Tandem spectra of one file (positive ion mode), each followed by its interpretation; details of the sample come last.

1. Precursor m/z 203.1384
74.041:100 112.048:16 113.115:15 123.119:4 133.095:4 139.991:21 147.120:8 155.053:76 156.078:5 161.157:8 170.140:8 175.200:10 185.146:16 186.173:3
Tentative composition C9H19N2O3+. A better scan would help confirm this. Much of the strong signal is not assigned to this ion. tR 6.1 min.

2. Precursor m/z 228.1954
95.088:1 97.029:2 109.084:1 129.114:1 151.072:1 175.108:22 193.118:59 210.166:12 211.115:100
Ion formula C13H26NO2+; adduct and structure open. A better scan would help confirm this. Much of the strong signal is not assigned to this ion. tR 6.2 min.

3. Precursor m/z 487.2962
128.953:1 263.046:1 319.109:18[C17H20O4P+] 375.172:100[C21H28O4P+] 431.234:14[C25H36O4P+ (loss of C4H8)]
Tentatively CC(C)(C)c1cc2c(c(C(C)(C)C)c1)OP(=O)(O)Oc1c(cc(C(C)(C)C)cc1C(C)(C)C)C2 (C29H43O4P, [M+H]+). Likely class: Organic phosphoric acids and derivatives. tR 5.6 min.
Candidates for C29H43O4P [M+H]+, with the chance of each: CC(C)(C)c1cc2c(c(C(C)(C)C)c1)OP(=O)(O)Oc1c(cc(C(C)(C)C)cc1C(C)(C)C)C2 (53%); CC(C)(C)c1ccc2c(C(C)(C)C)c1Cc1c(C(C)(C)C)ccc(c1C(C)(C)C)OP(=O)(O)O2 (4%); COP1(=O)Oc2c(cc(C(C)(C)C)cc2C(C)(C)C)-c2cc(C(C)(C)C)cc(C(C)(C)C)c2O1 (4%); CC(C)(C)c1cc2c(c(C(C)(C)C)c1)Cc1c(cc(C(C)(C)C)cc1C(C)(C)C)OP(=O)(O)O2 (4%); not listed (35%)

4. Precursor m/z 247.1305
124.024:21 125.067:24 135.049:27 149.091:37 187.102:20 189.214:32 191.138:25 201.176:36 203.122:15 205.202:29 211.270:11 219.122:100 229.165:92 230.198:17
No confident formula. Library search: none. tR 5.9 min.

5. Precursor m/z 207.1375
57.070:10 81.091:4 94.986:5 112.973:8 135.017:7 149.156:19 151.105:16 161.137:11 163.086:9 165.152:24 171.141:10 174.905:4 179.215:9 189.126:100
Tentative composition C13H19O2+. tR 5.5 min.

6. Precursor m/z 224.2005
93.069:12[C7H9+] 95.085:34[C7H11+] 109.101:46[C8H13+] 114.091:12[C6H12NO+] 119.085:18[C9H11+] 123.117:30[C9H15+] 133.101:28 147.117:19[C11H15+ (loss of C3H11NO)] 163.148:13[C12H19+ (loss of C2H7NO)] 165.054:14 165.164:31[C12H21+ (loss of C2H5NO)] 189.164:100[C14H21+ (loss of H2O + NH3)] 207.174:72[C14H23O+ (loss of NH3)] 224.200:89[precursor]
A weak lead: FA 14:2 amide, C14H25NO, [M+H]+. tR 6.1 min.

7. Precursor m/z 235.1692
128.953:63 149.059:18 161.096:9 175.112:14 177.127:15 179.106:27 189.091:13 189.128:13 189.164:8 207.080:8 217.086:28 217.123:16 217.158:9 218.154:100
Neutral losses: C2H6O to 189.128, C4H8 to 179.106. No confident formula. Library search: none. tR 5.5 min.

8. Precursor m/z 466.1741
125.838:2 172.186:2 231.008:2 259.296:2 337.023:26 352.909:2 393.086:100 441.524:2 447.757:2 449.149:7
Tentative formulas, best first: C28H24N3O4+ 0.53. Assuming C28H24N3O4+: fragment formulas: 449.149 C28H21N2O4+, 393.086 C24H13N2O4+. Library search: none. tR 6.4 min.

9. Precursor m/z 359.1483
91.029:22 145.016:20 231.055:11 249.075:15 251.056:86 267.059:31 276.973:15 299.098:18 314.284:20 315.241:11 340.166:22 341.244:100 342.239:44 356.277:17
Tentative composition C20H23O6+. tR 6.3 min.

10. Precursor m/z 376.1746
91.054:25[C7H7+] 107.049:7[C7H7O+] 128.954:11 129.055:10[C6H9O3+] 147.065:23[C6H11O4+] 259.995:4 263.047:30 264.050:36[C12H10NO6+] 319.108:29 320.112:100[C16H18NO6+ (loss of C4H8)] 320.220:8 358.208:5 359.232:5 376.173:72[precursor]
Tentative composition C20H26NO6+. A better scan would help confirm this. tR 6.0 min.

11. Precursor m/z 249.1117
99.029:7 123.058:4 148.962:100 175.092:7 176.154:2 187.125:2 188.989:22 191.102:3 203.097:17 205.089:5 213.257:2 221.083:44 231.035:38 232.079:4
Ion formula C14H17O4+; adduct and structure open. A better scan would help confirm this. Much of the strong signal is not assigned to this ion. tR 5.7 min.

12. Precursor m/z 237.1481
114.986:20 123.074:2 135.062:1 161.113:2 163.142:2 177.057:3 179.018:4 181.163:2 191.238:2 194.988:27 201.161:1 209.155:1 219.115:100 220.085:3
Ion formula C14H21O3+; adduct and structure open. A better scan would help confirm this. Much of the strong signal is not assigned to this ion. tR 6.3 min.

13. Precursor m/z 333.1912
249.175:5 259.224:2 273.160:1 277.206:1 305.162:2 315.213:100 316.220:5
Ion formula C17H25N4O3+; adduct and structure open. A better scan would help confirm this. tR 6.2 min.

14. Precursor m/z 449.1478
260.992:5[C5H11O8P2+] 337.023:30[C11H15O8P2+] 393.086:100[C15H23O8P2+ (loss of C4H8)] 449.148:20[precursor]
Tentative composition C19H31O8P2+. A better scan would help confirm this. tR 6.3 min.
Candidates for C19H30O8P2 [M+H]+, with the chance of each: CC(C)(C)c1ccc(OP2(=O)OCC3(COP(=O)(O)OC3)CO2)c(C(C)(C)C)c1 (32%); not listed (68%)

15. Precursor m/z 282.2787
95.085:8[C7H11+] 97.101:12[C7H13+] 109.101:7[C8H13+] 111.117:10[C8H15+] 114.091:10[C6H12NO+] 121.101:7[C9H13+] 128.107:7[C7H14NO+] 135.117:10[C10H15+] 149.132:10[C11H17+] 163.148:7 247.242:35[C18H31+ (loss of H2O + NH3)] 250.178:6 265.252:32[C18H33O+ (loss of NH3)] 282.279:100[precursor]
A weak lead: FA 18:1 amide, C18H35NO, [M+H]+. tR 5.6 min.

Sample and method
Species: Homo sapiens
MS platform: LTQ Orbitrap Velos
Method: lipidomics, positive mode
Material: Calu-3 2B4 cells
Treatment: MERS-CoV delta35 mutant infection
Time: 12 hours
Study: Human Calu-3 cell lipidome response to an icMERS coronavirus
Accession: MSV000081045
